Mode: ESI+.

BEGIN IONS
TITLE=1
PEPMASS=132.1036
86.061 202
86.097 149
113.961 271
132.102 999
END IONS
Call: Tentative composition C6H14NO2+. A better scan would help confirm this. (p = 0.86). Eluted at 108 s.
Fragment ions: 86.061 = C4H8NO+ (loss of C2H6O); 86.097 = C5H12N+ (loss of CH2O2); 132.102 = precursor
Possible structures for C6H13NO2 [M+H]+ (probability): Leucine, CC(C)CC(N)C(=O)O 22%; Isoleucine, CCC(C)C(N)C(=O)O 4%; none of these 74%

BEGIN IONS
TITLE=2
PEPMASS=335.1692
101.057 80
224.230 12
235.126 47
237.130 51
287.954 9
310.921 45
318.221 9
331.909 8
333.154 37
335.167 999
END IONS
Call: Ion formula C13H28NaO8+; adduct and structure open. Another ion of the same compound would help confirm this. Eluted at 109 s.

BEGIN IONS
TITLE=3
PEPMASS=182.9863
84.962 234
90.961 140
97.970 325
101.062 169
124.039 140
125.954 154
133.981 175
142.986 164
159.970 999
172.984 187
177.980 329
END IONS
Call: Reads as inorganic or metal-containing ion. A better scan would help confirm this. (p = 0.74). Eluted at 112 s.

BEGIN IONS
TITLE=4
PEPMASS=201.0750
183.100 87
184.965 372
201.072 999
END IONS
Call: Reads as inorganic or metal-containing ion. A better scan would help confirm this. (p = 0.78). Eluted at 105 s.

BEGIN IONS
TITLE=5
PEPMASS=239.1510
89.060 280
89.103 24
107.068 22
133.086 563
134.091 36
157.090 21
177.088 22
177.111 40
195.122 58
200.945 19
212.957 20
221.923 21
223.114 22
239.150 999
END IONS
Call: Likely pentaethylene glycol, OCCOCCOCCOCCOCCO (C10H22O6, [M+H]+). Class: Organooxygen compounds. A better scan would help confirm this. (p = 0.81). Eluted at 104 s.
Fragment ions: 89.060 = C4H9O2+ (*CCOCCO); 133.086 = C6H13O3+ (*CCOCCOCCO); 177.111 = C8H17O4+ (*CCOCCOCCOCCO); 195.122 = C8H19O5+ (loss of C2H4O); 239.150 = precursor
Possible structures for C10H22O6 [M+H]+ (probability): pentaethylene glycol, OCCOCCOCCOCCOCCO 81%; none of these 19%

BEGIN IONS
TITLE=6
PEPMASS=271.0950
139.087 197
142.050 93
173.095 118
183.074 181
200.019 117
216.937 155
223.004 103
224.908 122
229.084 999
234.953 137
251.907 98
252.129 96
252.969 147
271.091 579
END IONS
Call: Likely formula C11H14N2O6 ([M+H]+, ion C11H15N2O6+). Class: Carboxylic acids and derivatives. A better scan would help confirm this. (p = 0.83). Eluted at 121 s.
Fragment ions: 139.087 = C7H11N2O+ (loss of C4H4O5); 142.050 = C6H8NO3+ (loss of C5H7NO3); 200.019 = C7H6NO6+ (loss of C4H9N); 229.084 = C9H13N2O5+ (loss of C2H2O); 271.091 = precursor

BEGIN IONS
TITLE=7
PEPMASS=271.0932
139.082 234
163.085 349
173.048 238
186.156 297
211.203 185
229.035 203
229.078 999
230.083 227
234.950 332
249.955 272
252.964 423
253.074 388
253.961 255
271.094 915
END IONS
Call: Ion formula C11H15N2O6+; adduct and structure open. A better scan would help confirm this. Much of the strong signal is not assigned to this ion. Eluted at 115 s.

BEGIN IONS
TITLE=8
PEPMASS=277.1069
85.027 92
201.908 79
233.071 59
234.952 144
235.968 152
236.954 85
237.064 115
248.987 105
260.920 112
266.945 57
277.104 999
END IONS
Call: Tentative composition C10H22KO6+. Another ion of the same compound would help confirm this. Eluted at 107 s.

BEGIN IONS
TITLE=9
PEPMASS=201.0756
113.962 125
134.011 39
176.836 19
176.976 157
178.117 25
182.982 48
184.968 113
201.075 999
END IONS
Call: Reads as inorganic or metal-containing ion. A better scan would help confirm this. (p = 0.77). Eluted at 112 s.

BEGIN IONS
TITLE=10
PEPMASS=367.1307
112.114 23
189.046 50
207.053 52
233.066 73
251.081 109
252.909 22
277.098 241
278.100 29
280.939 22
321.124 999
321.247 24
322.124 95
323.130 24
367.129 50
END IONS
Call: Neutral losses: CH2O2 to 321.124. Tentative formulas, best first: C20H19N2O5+ (79% of fragment height); C17H23N2O5S+ (82% of fragment height). Top candidate: [M+H]+ of C20H18N2O5. If C20H19N2O5+: main product ions: 321.124 C19H17N2O3+, 277.098 C17H13N2O2+, 251.081 C15H11N2O2+. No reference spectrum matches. Eluted at 123 s.

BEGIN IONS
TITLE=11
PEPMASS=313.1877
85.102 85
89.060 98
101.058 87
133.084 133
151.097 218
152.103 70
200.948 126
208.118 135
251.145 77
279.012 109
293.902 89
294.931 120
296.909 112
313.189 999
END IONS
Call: Tentative composition C13H29O8+. A better scan would help confirm this. Eluted at 116 s.

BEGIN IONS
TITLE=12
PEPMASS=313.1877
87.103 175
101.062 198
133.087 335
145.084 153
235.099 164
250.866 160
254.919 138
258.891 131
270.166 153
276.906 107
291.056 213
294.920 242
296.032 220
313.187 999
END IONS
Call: Tentative composition C13H29O8+. A better scan would help confirm this. Eluted at 117 s.

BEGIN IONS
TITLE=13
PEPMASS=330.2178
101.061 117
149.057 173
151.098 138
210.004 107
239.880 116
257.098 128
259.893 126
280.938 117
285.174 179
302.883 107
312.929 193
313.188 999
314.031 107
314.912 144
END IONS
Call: Tentative formulas, best first: C19H28N3O2+ (42% of fragment height). Top candidate: [M+H]+ of C19H27N3O2. If C19H28N3O2+: fragment formulas: 313.188 C19H25N2O2+, 101.061 C5H9O2+. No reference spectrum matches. Eluted at 116 s.

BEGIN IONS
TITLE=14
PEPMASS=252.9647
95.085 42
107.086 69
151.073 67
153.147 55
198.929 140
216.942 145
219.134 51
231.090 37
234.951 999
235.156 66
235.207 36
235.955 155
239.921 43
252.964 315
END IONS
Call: Reads as inorganic or metal-containing ion. (p = 0.80). Eluted at 97 s.

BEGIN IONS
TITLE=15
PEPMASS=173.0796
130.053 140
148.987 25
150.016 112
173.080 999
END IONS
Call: Tentative composition C6H14NaO4+. Another ion of the same compound would help confirm this. Eluted at 102 s.

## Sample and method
Sample origin: Homo sapiens
Instrument: maXis
Extract: ethanol-water 1:1
Clinical group: healthy
Method: C18 reverse phase, ESI positive, maXis
Material: facial skin swab
Data set: Shiseido skin samples
